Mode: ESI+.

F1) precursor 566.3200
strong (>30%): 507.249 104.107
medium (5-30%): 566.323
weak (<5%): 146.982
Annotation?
Probably LPC 20:4, C28H50NO7P, as [M+Na]+. Estimated probability 0.89. Elutes at 6.7 min.
Peak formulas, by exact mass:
  m/z 566.323 C28H50NNaO7P+ precursor
  m/z 507.249 C25H41NaO7P+ loss of C3H9N
  m/z 146.982 C2H5NaO4P+
  m/z 104.107 C5H14NO+

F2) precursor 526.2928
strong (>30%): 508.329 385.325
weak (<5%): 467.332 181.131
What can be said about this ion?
Composition C27H45NO7P+; not identified further. This scan alone may not settle the call. Elutes at 6.7 min.

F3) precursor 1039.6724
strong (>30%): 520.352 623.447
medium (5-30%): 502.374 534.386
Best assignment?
Best ion formula, uncertain: C52H101N2O14P2+. This scan alone may not settle the call. Much of the strong signal is not assigned to this ion. Elutes at 6.9 min.

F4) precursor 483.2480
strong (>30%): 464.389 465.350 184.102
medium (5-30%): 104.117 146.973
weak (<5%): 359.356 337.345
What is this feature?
Best ion formula, uncertain: C23H41NaO7P+. This ion alone may not settle the call. Much of the strong signal is not assigned to this ion. Elutes at 6.9 min.

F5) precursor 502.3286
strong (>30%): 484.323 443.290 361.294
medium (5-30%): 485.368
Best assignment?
Best ion formula, uncertain: C26H49NO6P+. This scan alone may not settle the call. Elutes at 6.9 min.

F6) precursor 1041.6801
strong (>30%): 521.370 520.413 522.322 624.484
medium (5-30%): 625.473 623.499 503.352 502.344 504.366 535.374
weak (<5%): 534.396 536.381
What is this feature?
Best ion formula, uncertain: C52H101N2O14P2+. The selected precursor is its M+2 isotope peak. Elutes at 6.9 min.

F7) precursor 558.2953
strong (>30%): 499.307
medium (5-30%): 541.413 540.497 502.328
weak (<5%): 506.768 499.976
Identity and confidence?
Composition C26H50KNO7P+; not identified further. This ion alone may not settle the call. Elutes at 7.0 min.

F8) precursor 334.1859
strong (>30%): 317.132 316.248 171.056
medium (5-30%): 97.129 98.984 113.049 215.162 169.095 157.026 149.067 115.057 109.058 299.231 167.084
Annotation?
Composition C15H28NO7+; not identified further. This scan alone may not settle the call. Elutes at 7.1 min.

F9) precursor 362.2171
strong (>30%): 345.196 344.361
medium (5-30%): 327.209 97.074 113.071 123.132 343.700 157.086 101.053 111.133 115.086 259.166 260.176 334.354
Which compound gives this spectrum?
Composition C17H32NO7+; not identified further. This scan alone may not settle the call. Elutes at 7.1 min.

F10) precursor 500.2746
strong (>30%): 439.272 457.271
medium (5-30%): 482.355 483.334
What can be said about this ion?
Composition C23H44NNaO7P+; not identified further. This scan alone may not settle the call. Elutes at 7.1 min.

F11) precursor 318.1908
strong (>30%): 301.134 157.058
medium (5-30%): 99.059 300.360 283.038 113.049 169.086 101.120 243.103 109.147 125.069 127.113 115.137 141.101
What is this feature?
Composition C15H28NO6+; not identified further. This scan alone may not settle the call. Much of the strong signal is not assigned to this ion. Elutes at 7.1 min.

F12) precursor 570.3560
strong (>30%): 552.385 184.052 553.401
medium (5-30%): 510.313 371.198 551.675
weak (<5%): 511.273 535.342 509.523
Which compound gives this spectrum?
Best ion formula, uncertain: C30H53NO7P+. This scan alone may not settle the call. Much of the strong signal is not assigned to this ion. Elutes at 7.1 min.

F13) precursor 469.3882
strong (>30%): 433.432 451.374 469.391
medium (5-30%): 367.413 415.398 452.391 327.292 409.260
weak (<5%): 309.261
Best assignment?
Best ion formula, uncertain: C28H53O5+. This scan alone may not settle the call. Much of the strong signal is not assigned to this ion. Elutes at 7.2 min.

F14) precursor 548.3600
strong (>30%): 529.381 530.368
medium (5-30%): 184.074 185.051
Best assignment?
Best ion formula, uncertain: C28H53NO7P+. The selected precursor is its M+2 isotope peak. Elutes at 7.3 min.

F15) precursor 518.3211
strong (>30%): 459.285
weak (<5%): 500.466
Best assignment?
A weak lead: LPC 16:0, C24H50NO7P, [M+Na]+. This scan alone may not settle the call. Estimated probability 0.59. Elutes at 7.4 min.

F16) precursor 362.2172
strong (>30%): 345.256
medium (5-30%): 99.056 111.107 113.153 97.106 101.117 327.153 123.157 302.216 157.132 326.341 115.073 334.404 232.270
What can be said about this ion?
Composition C17H32NO7+; not identified further. This scan alone may not settle the call. Elutes at 7.4 min.

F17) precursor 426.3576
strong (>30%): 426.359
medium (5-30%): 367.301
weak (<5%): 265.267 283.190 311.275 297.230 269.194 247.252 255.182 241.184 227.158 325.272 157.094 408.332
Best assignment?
Composition C25H48NO4+; not identified further. This scan alone may not settle the call. Elutes at 7.5 min.

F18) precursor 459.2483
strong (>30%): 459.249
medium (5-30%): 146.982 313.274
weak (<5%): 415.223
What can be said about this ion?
[M+Na]+ of C21H41O7P; a weak lead is C=COP(=O)(O)OCC(O)COC(=O)CCCCCCCCCCCCCCC or something close to it. Likely class: Glycerophospholipids. Estimated probability 0.51. Elutes at 7.5 min.
Peak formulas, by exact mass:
  m/z 459.249 C21H41NaO7P+ precursor
  m/z 415.223 C19H37NaO6P+ loss of C2H4O
  m/z 313.274 C19H37O3+ loss of C2H4NaO4P
  m/z 146.982 C2H5NaO4P+
Structure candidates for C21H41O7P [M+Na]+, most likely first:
  C=COP(=O)(O)OCC(O)COC(=O)CCCCCCCCCCCCCCC, p=25%
  CCCCCCCCCCCCCCCC(=O)OCC(O)COP1(=O)OCCO1 (in silico), p=10%
  not listed, p=65%

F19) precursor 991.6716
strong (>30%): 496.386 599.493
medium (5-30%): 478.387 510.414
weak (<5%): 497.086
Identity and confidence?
Composition C48H101N2O14P2+; not identified further. This scan alone may not settle the call. Estimated probability 0.95. Elutes at 7.6 min.
Peak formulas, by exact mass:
  m/z 510.414 C30H56NO5+
  m/z 496.386 C25H54NO8+

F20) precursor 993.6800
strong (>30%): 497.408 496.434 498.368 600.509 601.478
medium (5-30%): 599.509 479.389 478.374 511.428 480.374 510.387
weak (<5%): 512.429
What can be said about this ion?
Best ion formula, uncertain: C48H101N2O14P2+. The selected precursor is its M+2 isotope peak. Estimated probability 0.59. Elutes at 7.6 min.

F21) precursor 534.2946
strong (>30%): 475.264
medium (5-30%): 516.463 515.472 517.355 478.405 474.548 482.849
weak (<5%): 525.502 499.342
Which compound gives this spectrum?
Composition C24H50KNO7P+; not identified further. This scan alone may not settle the call. Much of the strong signal is not assigned to this ion. Elutes at 7.7 min.

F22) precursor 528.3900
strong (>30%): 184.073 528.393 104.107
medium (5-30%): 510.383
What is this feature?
Fragments with one fitting formula: 104.107 C5H14NO+. Often a marker: 104.107 (choline); isomers are possible. Tentative formulas, best first: C28H55N3O4P+ (score 0.08, explains 94%). Elutes at 7.8 min.

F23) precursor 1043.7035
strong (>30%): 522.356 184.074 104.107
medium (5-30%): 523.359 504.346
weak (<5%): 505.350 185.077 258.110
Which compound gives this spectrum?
Composition C52H105N2O14P2+; not identified further. Estimated probability 0.99. Elutes at 7.8 min.
Peak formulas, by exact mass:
  m/z 184.074 C5H15NO4P+
  m/z 104.107 C5H14NO+

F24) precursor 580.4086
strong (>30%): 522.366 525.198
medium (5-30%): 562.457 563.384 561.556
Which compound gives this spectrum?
Best ion formula, uncertain: C28H59N3O7P+. This scan alone may not settle the call. Estimated probability 0.72. Elutes at 7.9 min.
Peak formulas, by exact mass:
  m/z 563.384 C28H56N2O7P+ loss of NH3
  m/z 522.366 C25H53N3O6P+ loss of C3H6O

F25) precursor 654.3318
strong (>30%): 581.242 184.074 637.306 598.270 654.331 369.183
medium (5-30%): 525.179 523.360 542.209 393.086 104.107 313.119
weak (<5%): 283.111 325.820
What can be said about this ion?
Best ion formula, uncertain: C33H54NO8P2+. This scan alone may not settle the call. Estimated probability 0.71. Elutes at 7.9 min.
Peak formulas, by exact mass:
  m/z 654.331 C33H54NO8P2+ precursor
  m/z 637.306 C33H51O8P2+ loss of NH3
  m/z 598.270 C29H46NO8P2+ loss of C4H8
  m/z 581.242 C29H43O8P2+ loss of C4H11N
  m/z 542.209 C25H38NO8P2+ loss of C8H16
  m/z 525.179 C25H35O8P2+ loss of C8H19N
  m/z 393.086 C15H23O8P2+
  m/z 369.183 C19H30O5P+
  m/z 313.119 C15H22O5P+
  m/z 283.111 C14H20O4P+
  m/z 184.074 C5H15NO4P+

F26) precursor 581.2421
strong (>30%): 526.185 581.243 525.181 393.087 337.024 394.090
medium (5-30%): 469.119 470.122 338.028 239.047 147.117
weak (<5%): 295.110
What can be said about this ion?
Mass differences fit C4H8 to 525.181. Fragments with one fitting formula: 147.117 C11H15+. Elutes at 8.0 min.

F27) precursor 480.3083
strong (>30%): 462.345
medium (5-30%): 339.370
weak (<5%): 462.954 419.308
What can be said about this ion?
Best ion formula, uncertain: C23H47NO7P+. Much of the strong signal is not assigned to this ion. Elutes at 8.0 min.

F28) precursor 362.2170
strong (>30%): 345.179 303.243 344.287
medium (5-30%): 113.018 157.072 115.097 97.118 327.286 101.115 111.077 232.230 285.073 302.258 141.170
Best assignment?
Composition C17H32NO7+; not identified further. This scan alone may not settle the call. Elutes at 8.2 min.

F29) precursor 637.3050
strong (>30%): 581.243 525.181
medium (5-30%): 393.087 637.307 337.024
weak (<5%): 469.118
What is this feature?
Best ion formula, uncertain: C33H51O8P2+. This ion alone may not settle the call. Estimated probability 0.68. Elutes at 8.2 min.
Peak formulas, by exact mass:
  m/z 637.307 C33H51O8P2+ precursor
  m/z 581.243 C29H43O8P2+ loss of C4H8
  m/z 525.181 C25H35O8P2+ loss of C8H16
  m/z 469.118 C21H27O8P2+ loss of C12H24
  m/z 393.087 C15H23O8P2+
  m/z 337.024 C11H15O8P2+

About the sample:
Instrument: LTQ Velos ETD
Run type: pooled QC
Method: LC-MS/MS lipidomics, positive mode
Title: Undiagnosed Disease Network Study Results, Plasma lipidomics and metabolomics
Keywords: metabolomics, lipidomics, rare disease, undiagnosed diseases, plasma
